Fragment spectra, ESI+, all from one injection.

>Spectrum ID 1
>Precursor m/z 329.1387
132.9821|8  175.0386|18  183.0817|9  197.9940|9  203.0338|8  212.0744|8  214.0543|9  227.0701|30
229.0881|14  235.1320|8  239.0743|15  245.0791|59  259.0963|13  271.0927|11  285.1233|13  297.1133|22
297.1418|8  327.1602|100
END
Tentative composition C19H21O5+. RT 355 s.

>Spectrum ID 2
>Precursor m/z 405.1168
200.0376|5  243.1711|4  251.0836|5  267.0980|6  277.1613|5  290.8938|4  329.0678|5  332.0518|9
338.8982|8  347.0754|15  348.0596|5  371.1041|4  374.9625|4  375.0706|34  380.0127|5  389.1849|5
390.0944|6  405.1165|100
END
Likely formula C20H20O9 ([M+H]+, ion C20H21O9+). RT 356 s.

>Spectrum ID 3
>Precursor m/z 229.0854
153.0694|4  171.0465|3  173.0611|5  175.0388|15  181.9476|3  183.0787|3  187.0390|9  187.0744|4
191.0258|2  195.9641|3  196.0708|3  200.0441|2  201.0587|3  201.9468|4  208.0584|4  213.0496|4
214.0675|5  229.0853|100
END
Ion formula C14H13O3+; adduct and structure open. RT 359 s.

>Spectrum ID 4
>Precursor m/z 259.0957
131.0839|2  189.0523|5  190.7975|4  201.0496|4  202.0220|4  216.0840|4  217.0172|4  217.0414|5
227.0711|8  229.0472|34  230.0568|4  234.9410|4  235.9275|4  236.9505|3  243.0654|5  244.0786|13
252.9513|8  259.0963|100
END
[M+H]+ of C15H14O4; a weak lead is Xanthoxyletin, COc1c2c(cc3oc(=O)ccc13)OC(C)(C)C=C2 or something close to it. RT 360 s.

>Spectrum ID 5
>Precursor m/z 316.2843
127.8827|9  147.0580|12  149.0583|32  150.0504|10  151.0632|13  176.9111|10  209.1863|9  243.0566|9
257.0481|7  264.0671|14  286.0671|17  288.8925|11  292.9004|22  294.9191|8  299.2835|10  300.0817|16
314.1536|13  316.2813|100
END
Tentative composition C18H38NO3+. A better scan would help confirm this. RT 360 s.

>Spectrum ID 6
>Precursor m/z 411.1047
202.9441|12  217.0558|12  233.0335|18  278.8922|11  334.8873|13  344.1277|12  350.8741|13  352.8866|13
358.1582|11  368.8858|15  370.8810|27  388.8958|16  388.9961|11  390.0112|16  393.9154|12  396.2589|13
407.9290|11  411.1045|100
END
Tentative composition C20H20NaO8+. A better scan would help confirm this. Much of the strong signal is not assigned to this ion. RT 362 s.

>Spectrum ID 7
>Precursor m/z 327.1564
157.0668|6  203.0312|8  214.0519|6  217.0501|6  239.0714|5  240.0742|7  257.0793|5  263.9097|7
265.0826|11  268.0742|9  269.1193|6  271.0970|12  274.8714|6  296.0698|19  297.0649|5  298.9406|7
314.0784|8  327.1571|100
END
Ion formula C20H23O4+; adduct and structure open. A better scan would help confirm this. RT 364 s.

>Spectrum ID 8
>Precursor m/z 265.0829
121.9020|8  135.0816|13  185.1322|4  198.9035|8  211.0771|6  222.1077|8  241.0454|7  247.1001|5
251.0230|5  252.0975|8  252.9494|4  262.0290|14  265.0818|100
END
Ion formula C15H14NaO3+; adduct and structure open. Another ion of the same compound would help confirm this. RT 364 s.

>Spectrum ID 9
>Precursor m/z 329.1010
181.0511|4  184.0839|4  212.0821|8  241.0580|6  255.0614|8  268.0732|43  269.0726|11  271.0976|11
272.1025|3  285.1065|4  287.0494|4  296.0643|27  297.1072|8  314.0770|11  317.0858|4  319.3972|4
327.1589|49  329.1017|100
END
Tentative composition C18H17O6+. RT 365 s.

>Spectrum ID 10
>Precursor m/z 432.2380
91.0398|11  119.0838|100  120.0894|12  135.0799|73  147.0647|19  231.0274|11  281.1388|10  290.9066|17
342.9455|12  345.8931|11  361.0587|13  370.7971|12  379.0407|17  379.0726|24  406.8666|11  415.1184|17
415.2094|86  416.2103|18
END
Tentative composition C24H34NO6+. Much of the strong signal is not assigned to this ion. RT 366 s.

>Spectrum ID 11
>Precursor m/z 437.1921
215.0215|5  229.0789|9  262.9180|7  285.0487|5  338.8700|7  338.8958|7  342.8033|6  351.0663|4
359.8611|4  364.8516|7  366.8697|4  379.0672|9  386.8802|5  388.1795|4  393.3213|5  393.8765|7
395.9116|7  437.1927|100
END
Ion formula C24H30NaO6+; adduct and structure open. Another ion of the same compound would help confirm this. RT 367 s.

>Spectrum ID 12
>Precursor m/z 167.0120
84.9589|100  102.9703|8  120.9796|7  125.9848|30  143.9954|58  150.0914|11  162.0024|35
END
Likely inorganic or metal-containing ion. (p = 0.80). RT 376 s.

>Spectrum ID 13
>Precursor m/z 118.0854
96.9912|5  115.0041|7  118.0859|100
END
Tentative composition C5H12NO2+. A better scan would help confirm this. RT 376 s.

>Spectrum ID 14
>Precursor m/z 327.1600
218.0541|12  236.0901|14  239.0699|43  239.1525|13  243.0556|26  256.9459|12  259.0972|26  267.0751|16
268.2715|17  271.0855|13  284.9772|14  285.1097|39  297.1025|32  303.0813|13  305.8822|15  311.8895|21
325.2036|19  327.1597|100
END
Tentative composition C20H23O4+. Much of the strong signal is not assigned to this ion. RT 379 s.

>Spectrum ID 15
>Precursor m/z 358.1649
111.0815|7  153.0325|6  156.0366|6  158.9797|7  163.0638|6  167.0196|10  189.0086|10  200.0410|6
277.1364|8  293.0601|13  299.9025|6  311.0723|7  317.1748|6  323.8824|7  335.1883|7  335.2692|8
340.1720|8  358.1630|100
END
Tentative composition C20H24NO5+. A better scan would help confirm this. RT 383 s.

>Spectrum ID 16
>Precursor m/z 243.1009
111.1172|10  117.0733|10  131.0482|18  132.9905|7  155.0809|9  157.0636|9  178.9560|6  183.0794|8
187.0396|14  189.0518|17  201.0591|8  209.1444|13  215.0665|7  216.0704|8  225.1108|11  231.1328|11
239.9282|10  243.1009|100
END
Tentative composition C15H15O3+. RT 386 s.

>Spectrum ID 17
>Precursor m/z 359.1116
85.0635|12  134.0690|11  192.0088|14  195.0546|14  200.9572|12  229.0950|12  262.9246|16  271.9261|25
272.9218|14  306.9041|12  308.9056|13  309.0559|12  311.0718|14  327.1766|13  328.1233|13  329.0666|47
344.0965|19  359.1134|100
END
Tentative composition C19H19O7+. Much of the strong signal is not assigned to this ion. RT 389 s.

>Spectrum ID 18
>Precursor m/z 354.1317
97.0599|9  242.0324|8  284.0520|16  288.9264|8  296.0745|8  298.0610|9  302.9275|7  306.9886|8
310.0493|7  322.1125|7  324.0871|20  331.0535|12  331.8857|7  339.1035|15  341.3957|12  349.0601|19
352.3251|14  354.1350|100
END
Ion formula C20H20NO5+; adduct and structure open. A better scan would help confirm this. RT 394 s.

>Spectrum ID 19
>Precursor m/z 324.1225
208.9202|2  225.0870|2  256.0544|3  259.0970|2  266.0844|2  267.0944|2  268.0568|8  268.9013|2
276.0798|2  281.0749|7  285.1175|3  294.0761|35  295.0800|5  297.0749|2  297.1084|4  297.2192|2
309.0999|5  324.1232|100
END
Tentative composition C19H18NO4+. (p = 0.87). RT 397 s.
Peak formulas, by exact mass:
  259.0970 C15H15O4+ (C4H3N lost)
  294.0761 C17H12NO4+ (C2H6 lost)
  324.1232 precursor

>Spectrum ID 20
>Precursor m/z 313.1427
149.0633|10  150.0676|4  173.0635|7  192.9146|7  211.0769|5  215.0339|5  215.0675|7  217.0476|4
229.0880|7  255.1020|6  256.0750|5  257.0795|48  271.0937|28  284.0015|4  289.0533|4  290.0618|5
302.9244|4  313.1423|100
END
Likely formula C19H20O4 ([M+H]+, ion C19H21O4+). (p = 0.83). RT 405 s.
Peak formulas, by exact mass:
  211.0769 C14H11O2+ (C5H10O2 lost)
  215.0339 C12H7O4+ (C7H14 lost)
  217.0476 C12H9O4+ (C7H12 lost)
  255.1020 C16H15O3+ (C3H6O lost)
  257.0795 C15H13O4+ (C4H8 lost)
  271.0937 C16H15O4+ (C3H6 lost)
  313.1423 precursor

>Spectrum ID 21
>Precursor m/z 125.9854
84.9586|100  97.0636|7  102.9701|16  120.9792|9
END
Probably not a sample metabolite as such: calcium adduct ion, CaC3H4NO2+. (p = 0.89). RT 411 s.

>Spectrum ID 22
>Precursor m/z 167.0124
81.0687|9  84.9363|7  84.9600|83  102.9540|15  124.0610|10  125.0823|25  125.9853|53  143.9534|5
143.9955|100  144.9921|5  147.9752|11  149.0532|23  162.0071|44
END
Probably not a sample metabolite as such: calcium adduct ion, CaC5H7N2O2+. A better scan would help confirm this. (p = 0.81). RT 411 s.

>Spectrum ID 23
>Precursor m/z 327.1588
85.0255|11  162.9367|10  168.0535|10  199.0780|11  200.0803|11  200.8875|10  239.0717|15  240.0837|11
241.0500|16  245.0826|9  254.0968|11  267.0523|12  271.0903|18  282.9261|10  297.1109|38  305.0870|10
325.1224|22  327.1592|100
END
Tentative composition C20H23O4+. RT 412 s.

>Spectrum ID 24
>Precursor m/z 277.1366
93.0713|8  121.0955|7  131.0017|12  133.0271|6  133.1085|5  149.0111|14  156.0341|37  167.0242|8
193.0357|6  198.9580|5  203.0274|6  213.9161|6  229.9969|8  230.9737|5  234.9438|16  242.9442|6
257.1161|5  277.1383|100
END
No formula scored well. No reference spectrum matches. RT 413 s.

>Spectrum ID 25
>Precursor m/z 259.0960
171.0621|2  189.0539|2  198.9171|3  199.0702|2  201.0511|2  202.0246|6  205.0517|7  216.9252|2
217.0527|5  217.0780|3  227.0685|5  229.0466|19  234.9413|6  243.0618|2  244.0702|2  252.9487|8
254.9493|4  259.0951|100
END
Ion formula C15H15O4+; adduct and structure open. RT 414 s.

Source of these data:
Species: Citrus sinensis
MS platform: maXis 4G
Preparation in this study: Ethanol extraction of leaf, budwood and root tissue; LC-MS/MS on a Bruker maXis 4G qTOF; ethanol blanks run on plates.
Strain: Hamlin scion
Material: Leaf
Extract: ethanol
Study: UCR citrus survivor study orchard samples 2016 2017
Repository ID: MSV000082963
